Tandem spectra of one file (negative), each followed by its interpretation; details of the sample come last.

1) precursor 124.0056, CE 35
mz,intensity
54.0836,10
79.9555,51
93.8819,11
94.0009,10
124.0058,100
Likely inorganic or metal-containing ion. Observed at 742 s.

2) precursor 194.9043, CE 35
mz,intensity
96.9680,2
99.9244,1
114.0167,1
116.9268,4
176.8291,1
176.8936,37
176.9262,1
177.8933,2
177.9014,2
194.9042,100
Likely inorganic or metal-containing ion. Observed at 725 s.

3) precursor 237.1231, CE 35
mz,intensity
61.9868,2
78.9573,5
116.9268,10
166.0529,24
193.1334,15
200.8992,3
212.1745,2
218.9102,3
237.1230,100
Tentative composition C12H17N2O3-. This scan alone may not settle the call. Observed at 732 s.

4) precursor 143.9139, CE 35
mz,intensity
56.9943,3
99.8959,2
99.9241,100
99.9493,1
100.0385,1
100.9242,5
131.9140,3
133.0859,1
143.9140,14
Likely inorganic or metal-containing ion. Observed at 722 s.

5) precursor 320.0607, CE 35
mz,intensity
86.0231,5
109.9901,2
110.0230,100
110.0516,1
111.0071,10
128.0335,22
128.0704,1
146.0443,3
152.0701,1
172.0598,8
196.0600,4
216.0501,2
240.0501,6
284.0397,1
Tentative composition C11H14NO10-. Another ion of the same compound would help confirm this. Observed at 746 s.
Annotated peaks: 240.0501: C10H10NO6- (loss of CH4O4)

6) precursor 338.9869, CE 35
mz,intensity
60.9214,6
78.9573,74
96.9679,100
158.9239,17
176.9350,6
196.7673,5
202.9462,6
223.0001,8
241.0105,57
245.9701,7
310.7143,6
Composition C6H13O12P2-; not identified further. This scan alone may not settle the call. Some main peaks are unassigned, so the spectrum may be mixed. Observed at 735 s.

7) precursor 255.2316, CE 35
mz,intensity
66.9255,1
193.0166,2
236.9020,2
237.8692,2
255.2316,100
Composition C16H31O2-; not identified further. Observed at 739 s.

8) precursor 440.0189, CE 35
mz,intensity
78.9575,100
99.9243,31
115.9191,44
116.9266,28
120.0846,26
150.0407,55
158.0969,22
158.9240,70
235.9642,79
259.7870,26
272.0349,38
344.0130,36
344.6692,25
Likely inorganic or metal-containing ion. Observed at 746 s.

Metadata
Organism or sample type: Mus musculus
MS platform: Thermo Q Exactive Orbitrap
Preparation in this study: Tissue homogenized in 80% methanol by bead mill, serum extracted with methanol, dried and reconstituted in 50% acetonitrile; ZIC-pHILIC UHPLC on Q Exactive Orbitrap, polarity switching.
Material: fetal brain
Time: embryonic day 18
Genotype: wild type dam
Health: normal pregnancy (euglycemic)
Treatment: 13C-glucose infusion of dam for 3 hours
Study: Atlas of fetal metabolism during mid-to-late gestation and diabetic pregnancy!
